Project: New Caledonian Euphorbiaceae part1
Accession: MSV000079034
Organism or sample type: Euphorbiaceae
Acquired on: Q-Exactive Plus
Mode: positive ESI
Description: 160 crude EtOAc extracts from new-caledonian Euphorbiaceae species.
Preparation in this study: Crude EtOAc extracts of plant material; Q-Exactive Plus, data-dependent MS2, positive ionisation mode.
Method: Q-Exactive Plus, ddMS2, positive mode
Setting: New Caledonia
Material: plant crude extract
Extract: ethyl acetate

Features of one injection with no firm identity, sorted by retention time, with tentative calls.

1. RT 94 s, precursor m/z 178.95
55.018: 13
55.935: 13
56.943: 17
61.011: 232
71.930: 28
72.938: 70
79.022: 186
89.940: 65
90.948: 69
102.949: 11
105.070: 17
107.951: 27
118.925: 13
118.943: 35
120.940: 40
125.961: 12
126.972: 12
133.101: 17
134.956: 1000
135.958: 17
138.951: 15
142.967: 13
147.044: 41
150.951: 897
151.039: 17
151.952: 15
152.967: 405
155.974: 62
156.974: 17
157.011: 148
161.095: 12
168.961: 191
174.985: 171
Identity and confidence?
Reads as inorganic or metal-containing ion.

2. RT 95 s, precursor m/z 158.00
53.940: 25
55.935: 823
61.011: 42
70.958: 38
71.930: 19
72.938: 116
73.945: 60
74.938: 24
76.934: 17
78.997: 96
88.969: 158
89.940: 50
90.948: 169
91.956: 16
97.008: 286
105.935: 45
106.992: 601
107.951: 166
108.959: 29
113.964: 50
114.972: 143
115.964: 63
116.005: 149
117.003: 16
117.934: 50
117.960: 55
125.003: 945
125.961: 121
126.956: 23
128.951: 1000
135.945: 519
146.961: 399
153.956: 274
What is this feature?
Reads as inorganic or metal-containing ion.

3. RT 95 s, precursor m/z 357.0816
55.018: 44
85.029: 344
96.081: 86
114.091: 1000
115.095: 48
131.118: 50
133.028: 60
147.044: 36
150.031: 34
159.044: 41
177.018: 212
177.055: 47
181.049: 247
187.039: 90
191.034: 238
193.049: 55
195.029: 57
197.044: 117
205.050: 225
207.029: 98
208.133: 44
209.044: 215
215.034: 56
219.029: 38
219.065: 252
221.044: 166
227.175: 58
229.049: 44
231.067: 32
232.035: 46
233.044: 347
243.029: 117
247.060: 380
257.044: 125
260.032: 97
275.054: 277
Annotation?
Low-mass fragments fit 114.091 C6H12NO+, 96.081 C6H10N+, 85.029 C4H5O2+. Formula: undetermined. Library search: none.

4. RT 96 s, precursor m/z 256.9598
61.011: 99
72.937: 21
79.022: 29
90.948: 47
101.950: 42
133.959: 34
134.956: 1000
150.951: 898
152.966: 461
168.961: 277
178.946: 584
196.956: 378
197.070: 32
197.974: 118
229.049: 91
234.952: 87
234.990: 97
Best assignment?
Reads as inorganic or metal-containing ion.

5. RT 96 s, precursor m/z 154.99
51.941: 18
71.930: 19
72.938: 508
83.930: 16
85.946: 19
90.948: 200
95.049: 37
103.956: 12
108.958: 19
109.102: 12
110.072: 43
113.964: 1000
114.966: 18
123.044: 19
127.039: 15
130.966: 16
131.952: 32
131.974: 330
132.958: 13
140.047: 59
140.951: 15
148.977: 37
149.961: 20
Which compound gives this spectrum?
Reads as inorganic or metal-containing ion.

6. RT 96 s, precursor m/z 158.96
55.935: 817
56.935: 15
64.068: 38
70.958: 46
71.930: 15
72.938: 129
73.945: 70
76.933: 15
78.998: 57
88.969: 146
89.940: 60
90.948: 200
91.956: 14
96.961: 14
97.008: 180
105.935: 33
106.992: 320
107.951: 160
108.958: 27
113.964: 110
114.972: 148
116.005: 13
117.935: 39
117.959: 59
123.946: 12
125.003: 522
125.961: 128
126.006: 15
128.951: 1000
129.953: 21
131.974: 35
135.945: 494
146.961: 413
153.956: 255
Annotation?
Reads as inorganic or metal-containing ion.

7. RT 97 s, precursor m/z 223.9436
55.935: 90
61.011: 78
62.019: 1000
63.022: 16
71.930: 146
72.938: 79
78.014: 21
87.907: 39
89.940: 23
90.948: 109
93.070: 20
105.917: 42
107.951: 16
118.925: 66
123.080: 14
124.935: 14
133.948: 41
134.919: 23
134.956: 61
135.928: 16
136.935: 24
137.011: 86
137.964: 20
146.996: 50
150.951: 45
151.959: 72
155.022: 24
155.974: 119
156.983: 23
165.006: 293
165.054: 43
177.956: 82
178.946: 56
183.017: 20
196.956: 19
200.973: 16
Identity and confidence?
Reads as inorganic or metal-containing ion.

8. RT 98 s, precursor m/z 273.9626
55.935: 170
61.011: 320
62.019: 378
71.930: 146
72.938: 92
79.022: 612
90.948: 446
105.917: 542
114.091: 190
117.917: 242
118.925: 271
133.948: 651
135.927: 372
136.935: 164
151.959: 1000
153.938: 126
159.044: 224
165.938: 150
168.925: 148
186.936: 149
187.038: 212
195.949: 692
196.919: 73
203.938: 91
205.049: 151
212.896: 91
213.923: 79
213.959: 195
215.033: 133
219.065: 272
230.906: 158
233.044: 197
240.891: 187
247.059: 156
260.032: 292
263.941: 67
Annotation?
Reads as inorganic or metal-containing ion.

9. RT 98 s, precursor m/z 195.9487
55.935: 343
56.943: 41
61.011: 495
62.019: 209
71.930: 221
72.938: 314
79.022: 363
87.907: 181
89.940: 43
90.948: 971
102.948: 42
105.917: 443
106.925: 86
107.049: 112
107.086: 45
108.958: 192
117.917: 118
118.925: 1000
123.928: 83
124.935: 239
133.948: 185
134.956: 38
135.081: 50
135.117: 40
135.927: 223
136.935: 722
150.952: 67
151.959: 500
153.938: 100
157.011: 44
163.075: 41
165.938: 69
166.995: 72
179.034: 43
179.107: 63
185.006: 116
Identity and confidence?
Reads as inorganic or metal-containing ion.

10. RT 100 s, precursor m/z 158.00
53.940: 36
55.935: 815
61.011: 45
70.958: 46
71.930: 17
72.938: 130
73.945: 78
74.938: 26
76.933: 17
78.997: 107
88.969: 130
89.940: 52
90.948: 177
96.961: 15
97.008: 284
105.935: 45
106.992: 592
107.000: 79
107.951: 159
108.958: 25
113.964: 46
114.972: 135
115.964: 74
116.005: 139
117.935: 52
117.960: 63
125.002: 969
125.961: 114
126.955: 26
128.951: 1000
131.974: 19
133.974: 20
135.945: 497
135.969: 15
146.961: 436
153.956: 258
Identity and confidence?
Reads as inorganic or metal-containing ion.

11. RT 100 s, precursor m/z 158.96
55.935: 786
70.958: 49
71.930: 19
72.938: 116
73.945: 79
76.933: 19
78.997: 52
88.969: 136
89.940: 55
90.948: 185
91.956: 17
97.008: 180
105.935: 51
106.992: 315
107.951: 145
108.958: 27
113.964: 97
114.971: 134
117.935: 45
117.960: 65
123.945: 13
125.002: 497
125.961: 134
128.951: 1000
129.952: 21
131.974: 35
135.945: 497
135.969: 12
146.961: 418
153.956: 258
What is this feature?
Reads as inorganic or metal-containing ion.

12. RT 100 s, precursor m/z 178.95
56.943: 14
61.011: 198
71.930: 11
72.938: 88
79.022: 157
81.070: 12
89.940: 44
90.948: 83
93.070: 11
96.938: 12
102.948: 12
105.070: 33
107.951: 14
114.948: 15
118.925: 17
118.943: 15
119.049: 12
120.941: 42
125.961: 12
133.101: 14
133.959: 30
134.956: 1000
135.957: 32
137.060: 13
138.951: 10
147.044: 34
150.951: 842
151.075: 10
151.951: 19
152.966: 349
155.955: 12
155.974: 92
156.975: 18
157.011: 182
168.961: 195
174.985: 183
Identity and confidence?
Reads as inorganic or metal-containing ion.

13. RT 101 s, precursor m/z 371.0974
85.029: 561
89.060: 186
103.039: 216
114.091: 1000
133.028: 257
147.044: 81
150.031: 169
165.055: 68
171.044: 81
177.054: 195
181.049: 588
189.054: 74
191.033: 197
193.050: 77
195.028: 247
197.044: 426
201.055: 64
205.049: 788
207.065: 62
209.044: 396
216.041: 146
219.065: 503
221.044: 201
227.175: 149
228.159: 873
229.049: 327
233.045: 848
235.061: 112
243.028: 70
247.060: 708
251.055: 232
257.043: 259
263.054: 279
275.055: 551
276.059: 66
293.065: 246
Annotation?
Low-mass fragments fit 114.091 C6H12NO+, 103.039 C4H7O3+, 89.060 C4H9O2+, 85.029 C4H5O2+. Formula: undetermined. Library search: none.

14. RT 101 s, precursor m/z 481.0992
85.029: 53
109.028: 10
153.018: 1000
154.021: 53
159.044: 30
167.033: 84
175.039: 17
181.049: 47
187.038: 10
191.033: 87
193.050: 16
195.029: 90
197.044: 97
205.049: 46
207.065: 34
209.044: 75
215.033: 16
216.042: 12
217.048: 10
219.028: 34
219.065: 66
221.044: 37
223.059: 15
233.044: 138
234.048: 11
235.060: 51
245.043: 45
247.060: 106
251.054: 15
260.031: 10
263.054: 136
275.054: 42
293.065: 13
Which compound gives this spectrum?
Low-mass fragments fit 85.029 C4H5O2+. Formula: undetermined. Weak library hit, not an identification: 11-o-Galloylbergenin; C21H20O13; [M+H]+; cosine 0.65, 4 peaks.

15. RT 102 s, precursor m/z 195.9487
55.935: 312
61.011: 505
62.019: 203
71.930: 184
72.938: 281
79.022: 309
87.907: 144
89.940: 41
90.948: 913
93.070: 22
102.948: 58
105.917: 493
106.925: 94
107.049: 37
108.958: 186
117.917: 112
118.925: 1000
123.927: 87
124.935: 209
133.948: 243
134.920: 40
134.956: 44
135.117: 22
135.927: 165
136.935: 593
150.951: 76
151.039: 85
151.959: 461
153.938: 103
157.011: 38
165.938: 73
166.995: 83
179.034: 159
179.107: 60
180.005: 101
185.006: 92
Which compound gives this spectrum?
Reads as inorganic or metal-containing ion.

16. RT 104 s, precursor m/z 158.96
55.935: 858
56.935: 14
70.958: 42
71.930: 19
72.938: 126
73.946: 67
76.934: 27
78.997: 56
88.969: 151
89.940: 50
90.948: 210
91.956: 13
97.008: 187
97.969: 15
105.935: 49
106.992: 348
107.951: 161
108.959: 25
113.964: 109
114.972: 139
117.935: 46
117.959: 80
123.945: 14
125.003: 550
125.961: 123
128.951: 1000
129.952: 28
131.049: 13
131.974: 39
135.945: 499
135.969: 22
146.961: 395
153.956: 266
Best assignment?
Reads as inorganic or metal-containing ion.
